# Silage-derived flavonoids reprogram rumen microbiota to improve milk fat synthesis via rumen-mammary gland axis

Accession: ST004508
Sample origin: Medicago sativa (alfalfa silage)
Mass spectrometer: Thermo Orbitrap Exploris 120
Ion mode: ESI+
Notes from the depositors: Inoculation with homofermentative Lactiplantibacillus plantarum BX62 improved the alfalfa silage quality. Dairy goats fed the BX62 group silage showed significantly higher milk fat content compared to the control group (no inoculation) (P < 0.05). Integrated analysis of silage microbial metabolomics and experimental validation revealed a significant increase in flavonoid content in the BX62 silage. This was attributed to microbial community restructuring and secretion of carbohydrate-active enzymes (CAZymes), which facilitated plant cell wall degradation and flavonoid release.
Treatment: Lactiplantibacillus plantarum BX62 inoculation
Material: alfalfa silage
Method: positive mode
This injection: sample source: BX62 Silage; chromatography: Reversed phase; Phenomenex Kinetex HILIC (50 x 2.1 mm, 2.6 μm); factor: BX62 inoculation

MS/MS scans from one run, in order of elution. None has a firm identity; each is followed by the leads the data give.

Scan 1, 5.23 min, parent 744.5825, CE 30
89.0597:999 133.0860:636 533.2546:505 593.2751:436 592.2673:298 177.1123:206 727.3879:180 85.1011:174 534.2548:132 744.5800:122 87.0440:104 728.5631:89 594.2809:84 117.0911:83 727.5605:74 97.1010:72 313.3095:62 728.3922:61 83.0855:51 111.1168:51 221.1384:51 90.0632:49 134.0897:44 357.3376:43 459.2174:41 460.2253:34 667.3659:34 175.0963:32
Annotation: Tentatively CCCCCCCCCCCCCCCCOCCOCCOCCOCCOCCOCCOCCOCCOCCOCCOCCO or a related isomer (C38H78O12, [M+NH4]+). (p = 0.55).
Chance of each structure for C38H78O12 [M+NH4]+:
CCCCCCCCCCCCCCCCOCCOCCOCCOCCOCCOCCOCCOCCOCCOCCOCCO, p=0.55
something else, p=0.45
Peaks:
83.0855: C6H11+
85.1011: C6H13+
87.0440: C4H7O2+
89.0597: C4H9O2+
97.1010: C7H13+
111.1168: C8H15+
117.0911: C6H13O2+
133.0860: C6H13O3+
177.1123: C8H17O4+
221.1384: C10H21O5+
313.3095: C20H41O2+
357.3376: C22H45O3+
744.5800: precursor

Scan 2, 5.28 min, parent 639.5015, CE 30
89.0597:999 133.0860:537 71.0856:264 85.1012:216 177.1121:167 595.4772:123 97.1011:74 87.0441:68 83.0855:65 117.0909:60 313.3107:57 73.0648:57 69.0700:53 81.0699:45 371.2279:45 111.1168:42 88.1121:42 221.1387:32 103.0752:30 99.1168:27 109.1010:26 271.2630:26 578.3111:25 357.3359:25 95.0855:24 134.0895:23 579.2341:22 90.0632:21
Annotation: Tentatively CCCCCCCCCCCCCCCCOCCOCCOCCOCCOCCOCCOCCOCCOCCO or a related isomer (C34H70O10, [M+H]+). (p = 0.52).
Chance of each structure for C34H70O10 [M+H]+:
CCCCCCCCCCCCCCCCOCCOCCOCCOCCOCCOCCOCCOCCOCCO, p=0.52
something else, p=0.48
Peaks:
69.0700: C5H9+
71.0856: C5H11+
73.0648: C4H9O+
81.0699: C6H9+
83.0855: C6H11+
85.1012: C6H13+
87.0441: C4H7O2+
97.1011: C7H13+
111.1168: C8H15+
117.0909: C6H13O2+
313.3107: C20H41O2+
371.2279: C16H35O9+
595.4772: C32H67O9+ (loss of C2H4O)

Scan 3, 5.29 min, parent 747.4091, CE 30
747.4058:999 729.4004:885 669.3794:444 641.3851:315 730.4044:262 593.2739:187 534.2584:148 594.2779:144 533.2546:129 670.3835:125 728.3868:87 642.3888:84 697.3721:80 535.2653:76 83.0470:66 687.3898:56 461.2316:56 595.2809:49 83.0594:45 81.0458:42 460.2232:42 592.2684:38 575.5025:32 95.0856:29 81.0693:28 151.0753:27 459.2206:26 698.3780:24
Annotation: Neutral losses: H2O to 729.4004. Ranked ion formulas (unconfirmed): C42H60NaO10+, score 0.47; C43H56N4NaO6+, score 0.33.

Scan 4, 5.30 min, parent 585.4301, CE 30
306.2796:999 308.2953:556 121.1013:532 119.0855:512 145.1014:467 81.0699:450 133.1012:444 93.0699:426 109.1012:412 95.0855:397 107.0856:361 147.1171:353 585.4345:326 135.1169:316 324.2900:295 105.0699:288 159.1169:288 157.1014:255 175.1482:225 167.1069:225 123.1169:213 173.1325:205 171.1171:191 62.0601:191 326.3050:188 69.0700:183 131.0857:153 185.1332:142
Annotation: [M+H]+ of C40H56O3; best candidate, uncertain: Antheraxanthin, CC(C=CC=C(C)C=CC1=C(C)CC(O)CC1(C)C)=CC=CC=C(C)C=CC=C(C)C=CC12OC1(C)CC(O)CC2(C)C. Likely class: Prenol lipids. (p = 0.50).
Chance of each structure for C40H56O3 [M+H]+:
Antheraxanthin, CC(C=CC=C(C)C=CC1=C(C)CC(O)CC1(C)C)=CC=CC=C(C)C=CC=C(C)C=CC12OC1(C)CC(O)CC2(C)C, p=0.50
Flavoxanthin, CC(C=CC=C(C)C=CC1C(C)=CC(O)CC1(C)C)=CC=CC=C(C)C=CC=C(C)C1C=C2C(C)(C)CC(O)CC2(C)O1, p=0.14
CC(C=CC=C(C)C=CC1C(C)=CC(O)CC1(C)C)=CC=CC=C(C)C=CC=C(C)C=CC1(O)C(C)=CC(O)CC1(C)C, p=0.07
something else, p=0.29
Peaks:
69.0700: C5H9+
81.0699: C6H9+
93.0699: C7H9+
95.0855: C7H11+
105.0699: C8H9+
107.0856: C8H11+
109.1012: C8H13+
119.0855: C9H11+
121.1013: C9H13+
123.1169: C9H15+
131.0857: C10H11+
133.1012: C10H13+
135.1169: C10H15+
145.1014: C11H13+
147.1171: C11H15+
157.1014: C12H13+
159.1169: C12H15+
167.1069: C10H15O2+
171.1171: C13H15+
173.1325: C13H17+
175.1482: C13H19+
185.1332: C14H17+
585.4345: precursor

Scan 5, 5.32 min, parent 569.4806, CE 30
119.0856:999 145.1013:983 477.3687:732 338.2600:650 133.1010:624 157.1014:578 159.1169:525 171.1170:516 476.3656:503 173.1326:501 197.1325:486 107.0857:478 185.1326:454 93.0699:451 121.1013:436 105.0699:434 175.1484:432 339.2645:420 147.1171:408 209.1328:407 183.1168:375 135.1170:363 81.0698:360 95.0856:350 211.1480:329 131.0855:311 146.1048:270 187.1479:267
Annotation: Fragments with one fitting formula: 173.1326 C13H17+, 171.1170 C13H15+, 159.1169 C12H15+, 157.1014 C12H13+, 147.1171 C11H15+, 145.1013 C11H13+, 135.1170 C10H15+, 133.1010 C10H13+, 131.0855 C10H11+, 121.1013 C9H13+, 119.0856 C9H11+, 107.0857 C8H11+, 105.0699 C8H9+, 95.0856 C7H11+, 93.0699 C7H9+, 81.0698 C6H9+. The spectrum may be mixed.

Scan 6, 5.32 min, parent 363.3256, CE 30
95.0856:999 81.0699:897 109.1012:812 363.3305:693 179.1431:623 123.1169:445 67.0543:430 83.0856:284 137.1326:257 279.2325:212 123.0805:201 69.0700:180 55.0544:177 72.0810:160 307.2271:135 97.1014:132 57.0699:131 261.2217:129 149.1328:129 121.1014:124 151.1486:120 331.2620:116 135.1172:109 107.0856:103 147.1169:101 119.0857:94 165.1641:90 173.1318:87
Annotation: Tentatively the lipid FA 24:2;O (C24H44O3, [M+H-H2O]+). (p = 0.83).
Peaks:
55.0544: C4H7+
57.0699: C4H9+
67.0543: C5H7+
69.0700: C5H9+
81.0699: C6H9+
83.0856: C6H11+
95.0856: C7H11+
97.1014: C7H13+
107.0856: C8H11+
109.1012: C8H13+
119.0857: C9H11+
121.1014: C9H13+
123.0805: C8H11O+
123.1169: C9H15+
135.1172: C10H15+
137.1326: C10H17+
147.1169: C11H15+
149.1328: C11H17+
151.1486: C11H19+
165.1641: C12H21+
173.1318: C13H17+
179.1431: C12H19O+
261.2217: C18H29O+
279.2325: C18H31O2+ (loss of C6H12)

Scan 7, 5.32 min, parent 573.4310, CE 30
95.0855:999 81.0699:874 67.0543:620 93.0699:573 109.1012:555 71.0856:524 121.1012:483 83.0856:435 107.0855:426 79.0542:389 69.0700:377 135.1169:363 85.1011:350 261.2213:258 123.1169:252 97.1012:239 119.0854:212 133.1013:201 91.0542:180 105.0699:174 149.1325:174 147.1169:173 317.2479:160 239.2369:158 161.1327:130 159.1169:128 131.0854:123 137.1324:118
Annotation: Ranked ion formulas (unconfirmed): C39H57O3+, score 0.56. If C39H57O3+: fragments: 317.2479 C21H33O2+, 261.2213 C18H29O+, 239.2369 C16H31O+, 161.1327 C12H17+, 159.1169 C12H15+, 149.1325 C11H17+, 147.1169 C11H15+, 137.1324 C10H17+, 135.1169 C10H15+, 133.1013 C10H13+, 131.0854 C10H11+, 123.1169 C9H15+, 121.1012 C9H13+, 119.0854 C9H11+, 109.1012 C8H13+, 107.0855 C8H11+, 105.0699 C8H9+, 97.1012 C7H13+, 95.0855 C7H11+, 93.0699 C7H9+, 91.0542 C7H7+, 85.1011 C6H13+, 83.0856 C6H11+, 81.0699 C6H9+, 79.0542 C6H7+, 71.0856 C5H11+, 69.0700 C5H9+, 67.0543 C5H7+. The spectrum may be mixed.

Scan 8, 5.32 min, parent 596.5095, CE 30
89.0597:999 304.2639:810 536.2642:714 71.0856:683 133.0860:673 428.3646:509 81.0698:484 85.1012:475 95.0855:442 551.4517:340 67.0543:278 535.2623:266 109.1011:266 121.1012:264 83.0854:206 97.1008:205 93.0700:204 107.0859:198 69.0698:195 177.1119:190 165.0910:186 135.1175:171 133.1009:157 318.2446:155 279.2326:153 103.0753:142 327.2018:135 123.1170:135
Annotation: Composition C32H70NO8+; not identified further. Likely class: Organooxygen compounds. A better scan would help confirm this. (p = 0.96).
Peaks:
67.0543: C5H7+
69.0698: C5H9+
71.0856: C5H11+
81.0698: C6H9+
83.0854: C6H11+
85.1012: C6H13+
93.0700: C7H9+
95.0855: C7H11+
97.1008: C7H13+
103.0753: C5H11O2+
107.0859: C8H11+
109.1011: C8H13+
121.1012: C9H13+
123.1170: C9H15+
133.1009: C10H13+
135.1175: C10H15+
165.0910: C10H13O2+
279.2326: C18H31O2+
304.2639: C20H34NO+
327.2018: C14H31O8+
551.4517: C30H63O8+ (loss of C2H7N)

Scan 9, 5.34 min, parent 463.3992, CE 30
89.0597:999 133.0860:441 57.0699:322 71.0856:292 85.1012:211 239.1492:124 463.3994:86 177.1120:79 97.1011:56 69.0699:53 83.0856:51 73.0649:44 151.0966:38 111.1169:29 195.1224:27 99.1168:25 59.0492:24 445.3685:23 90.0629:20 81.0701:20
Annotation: Tentatively 2-[2-[2-[2-(2-hexadecoxyethoxy)ethoxy]ethoxy]ethoxy]ethanol, CCCCCCCCCCCCCCCCOCCOCCOCCOCCOCCO or a related isomer (C26H54O6, [M+H]+). Likely class: Organooxygen compounds. (p = 0.51).
Chance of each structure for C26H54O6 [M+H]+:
2-[2-[2-[2-(2-hexadecoxyethoxy)ethoxy]ethoxy]ethoxy]ethanol, CCCCCCCCCCCCCCCCOCCOCCOCCOCCOCCO, p=0.38
something else, p=0.62
Peaks:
57.0699: C4H9+
69.0699: C5H9+
71.0856: C5H11+
73.0649: C4H9O+
83.0856: C6H11+
85.1012: C6H13+
97.1011: C7H13+
239.1492: C10H23O6+
463.3994: precursor

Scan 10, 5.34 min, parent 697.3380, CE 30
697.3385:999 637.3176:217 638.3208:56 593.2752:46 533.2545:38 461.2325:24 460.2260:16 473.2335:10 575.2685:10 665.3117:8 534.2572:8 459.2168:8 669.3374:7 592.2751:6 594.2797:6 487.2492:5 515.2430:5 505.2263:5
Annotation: Neutral losses: C2H4O2 to 637.3176. Ranked ion formulas (unconfirmed): C41H47F2N4O2S+, score 0.18.

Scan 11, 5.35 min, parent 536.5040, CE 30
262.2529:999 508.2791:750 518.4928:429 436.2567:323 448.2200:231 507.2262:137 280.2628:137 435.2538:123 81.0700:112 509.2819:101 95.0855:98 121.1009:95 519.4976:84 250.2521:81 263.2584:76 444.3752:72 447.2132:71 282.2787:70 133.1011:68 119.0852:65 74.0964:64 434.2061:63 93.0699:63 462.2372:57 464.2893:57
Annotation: Best ion formula, uncertain: C34H66NO3+. This spectrum alone may not be enough to confirm it. (p = 0.76) The spectrum may be mixed.
Peaks:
74.0964: C4H12N+
81.0700: C6H9+
93.0699: C7H9+
95.0855: C7H11+
119.0852: C9H11+
121.1009: C9H13+
133.1011: C10H13+
250.2521: C17H32N+
262.2529: C18H32N+
280.2628: C18H34NO+
282.2787: C18H36NO+
518.4928: C34H64NO2+ (loss of H2O)

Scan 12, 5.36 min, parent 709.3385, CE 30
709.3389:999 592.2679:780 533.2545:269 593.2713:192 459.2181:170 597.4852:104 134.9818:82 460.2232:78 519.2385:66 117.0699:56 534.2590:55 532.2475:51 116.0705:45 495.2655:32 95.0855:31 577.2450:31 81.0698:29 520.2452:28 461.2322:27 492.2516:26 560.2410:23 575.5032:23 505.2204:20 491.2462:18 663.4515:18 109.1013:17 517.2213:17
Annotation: Fragments with one fitting formula: 117.0699 C9H9+, 116.0705 C5H10NO2+.

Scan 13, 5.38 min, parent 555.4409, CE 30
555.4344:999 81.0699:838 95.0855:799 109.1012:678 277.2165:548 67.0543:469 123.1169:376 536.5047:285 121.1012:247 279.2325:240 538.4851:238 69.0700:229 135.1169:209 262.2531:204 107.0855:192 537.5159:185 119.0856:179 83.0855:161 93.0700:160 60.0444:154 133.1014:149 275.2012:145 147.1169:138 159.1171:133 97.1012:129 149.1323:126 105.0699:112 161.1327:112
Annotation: Fragments with one fitting formula: 161.1327 C12H17+, 159.1171 C12H15+, 149.1323 C11H17+, 147.1169 C11H15+, 135.1169 C10H15+, 133.1014 C10H13+, 123.1169 C9H15+, 121.1012 C9H13+, 119.0856 C9H11+, 109.1012 C8H13+, 107.0855 C8H11+, 105.0699 C8H9+, 97.1012 C7H13+, 95.0855 C7H11+, 93.0700 C7H9+, 83.0855 C6H11+, 81.0699 C6H9+, 69.0700 C5H9+, 67.0543 C5H7+, 60.0444 C2H6NO+.

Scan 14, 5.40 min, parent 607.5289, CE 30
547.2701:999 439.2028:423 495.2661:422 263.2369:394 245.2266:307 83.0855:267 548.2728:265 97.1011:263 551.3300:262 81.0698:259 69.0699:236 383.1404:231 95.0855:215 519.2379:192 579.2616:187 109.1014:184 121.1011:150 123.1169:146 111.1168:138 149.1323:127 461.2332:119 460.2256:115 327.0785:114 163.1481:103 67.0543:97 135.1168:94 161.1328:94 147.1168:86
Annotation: Fragments with one fitting formula: 163.1481 C12H19+, 161.1328 C12H17+, 149.1323 C11H17+, 147.1168 C11H15+, 135.1168 C10H15+, 123.1169 C9H15+, 121.1011 C9H13+, 111.1168 C8H15+, 109.1014 C8H13+, 97.1011 C7H13+, 95.0855 C7H11+, 83.0855 C6H11+, 81.0698 C6H9+, 69.0699 C5H9+, 67.0543 C5H7+.

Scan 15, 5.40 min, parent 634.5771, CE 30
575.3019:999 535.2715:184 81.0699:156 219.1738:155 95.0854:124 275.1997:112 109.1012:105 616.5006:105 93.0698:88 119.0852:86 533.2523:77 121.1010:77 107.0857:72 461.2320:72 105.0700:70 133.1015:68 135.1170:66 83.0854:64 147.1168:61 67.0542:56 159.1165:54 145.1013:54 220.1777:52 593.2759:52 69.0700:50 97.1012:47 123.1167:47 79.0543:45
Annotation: Best ion formula, uncertain: C40H76NO4+. This ion alone may not settle the call. Much of the strong signal is not assigned to this ion.

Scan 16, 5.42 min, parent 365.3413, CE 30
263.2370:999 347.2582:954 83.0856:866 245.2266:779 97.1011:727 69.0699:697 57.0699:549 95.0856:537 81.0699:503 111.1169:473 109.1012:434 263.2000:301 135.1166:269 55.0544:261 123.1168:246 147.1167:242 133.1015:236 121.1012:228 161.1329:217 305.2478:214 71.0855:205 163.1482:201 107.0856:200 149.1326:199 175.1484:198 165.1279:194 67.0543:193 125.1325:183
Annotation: Best ion formula, uncertain: C24H45O2+. This spectrum alone may not be enough to confirm it. (p = 0.61).
Peaks:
55.0544: C4H7+
57.0699: C4H9+
67.0543: C5H7+
69.0699: C5H9+
71.0855: C5H11+
81.0699: C6H9+
83.0856: C6H11+
95.0856: C7H11+
97.1011: C7H13+
107.0856: C8H11+
109.1012: C8H13+
111.1169: C8H15+
121.1012: C9H13+
123.1168: C9H15+
125.1325: C9H17+
133.1015: C10H13+
135.1166: C10H15+
147.1167: C11H15+
149.1326: C11H17+
161.1329: C12H17+
163.1482: C12H19+
165.1279: C11H17O+
175.1484: C13H19+
263.2370: C18H31O+

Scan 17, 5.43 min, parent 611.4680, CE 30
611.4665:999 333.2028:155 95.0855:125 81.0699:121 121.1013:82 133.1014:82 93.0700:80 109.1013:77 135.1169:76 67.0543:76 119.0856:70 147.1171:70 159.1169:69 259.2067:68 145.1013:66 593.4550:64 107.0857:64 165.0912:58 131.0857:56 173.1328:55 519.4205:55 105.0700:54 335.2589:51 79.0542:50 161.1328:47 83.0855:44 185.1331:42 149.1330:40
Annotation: Composition C39H63O5+; not identified further. (p = 0.99).
Peaks:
67.0543: C5H7+
79.0542: C6H7+
81.0699: C6H9+
83.0855: C6H11+
93.0700: C7H9+
95.0855: C7H11+
105.0700: C8H9+
107.0857: C8H11+
109.1013: C8H13+
119.0856: C9H11+
121.1013: C9H13+
131.0857: C10H11+
133.1014: C10H13+
135.1169: C10H15+
145.1013: C11H13+
147.1171: C11H15+
149.1330: C11H17+
159.1169: C12H15+
161.1328: C12H17+
165.0912: C10H13O2+
173.1328: C13H17+
185.1331: C14H17+
259.2067: C18H27O+
335.2589: C21H35O3+
519.4205: C36H55O2+ (loss of C3H8O3)
593.4550: C39H61O4+ (loss of H2O)
611.4665: precursor

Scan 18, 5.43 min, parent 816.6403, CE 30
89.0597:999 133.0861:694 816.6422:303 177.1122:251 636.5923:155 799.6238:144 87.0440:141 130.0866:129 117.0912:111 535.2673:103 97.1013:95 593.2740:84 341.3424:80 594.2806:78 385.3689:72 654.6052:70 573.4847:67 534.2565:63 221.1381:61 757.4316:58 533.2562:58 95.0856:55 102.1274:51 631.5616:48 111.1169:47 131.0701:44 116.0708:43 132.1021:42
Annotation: Ion C42H90NO13+, likely [M+NH4]+ of C42H86O13; structure open. (p = 0.74).
Chance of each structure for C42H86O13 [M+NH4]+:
CCCCCCCCCCCCCCCCCCOCCOCCOCCOCCOCCOCCOCCOCCOCCOCCOCCOCCO, p=0.21
something else, p=0.79
Peaks:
87.0440: C4H7O2+
89.0597: C4H9O2+
95.0856: C7H11+
97.1013: C7H13+
111.1169: C8H15+
117.0912: C6H13O2+
131.0701: C6H11O3+
133.0861: C6H13O3+
177.1122: C8H17O4+
221.1381: C10H21O5+
341.3424: C22H45O2+
385.3689: C24H49O3+
636.5923: C40H78NO4+
654.6052: C40H80NO5+
816.6422: precursor

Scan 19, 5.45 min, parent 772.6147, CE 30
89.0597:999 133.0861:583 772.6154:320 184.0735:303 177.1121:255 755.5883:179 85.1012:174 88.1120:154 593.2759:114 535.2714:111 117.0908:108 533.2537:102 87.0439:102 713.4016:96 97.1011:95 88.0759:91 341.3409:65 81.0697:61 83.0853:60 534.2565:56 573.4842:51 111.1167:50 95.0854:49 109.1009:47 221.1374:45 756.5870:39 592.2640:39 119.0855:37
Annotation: Neutral losses: NH3 to 755.5883. Fragments with one fitting formula: 133.0861 C6H13O3+, 117.0908 C6H13O2+, 97.1011 C7H13+, 89.0597 C4H9O2+, 88.1120 C5H14N+, 88.0759 C4H10NO+, 87.0439 C4H7O2+, 85.1012 C6H13+, 83.0853 C6H11+, 81.0697 C6H9+. Possible markers: 133.0861 (polyethylene glycol unit), 89.0597 (polyethylene glycol unit).
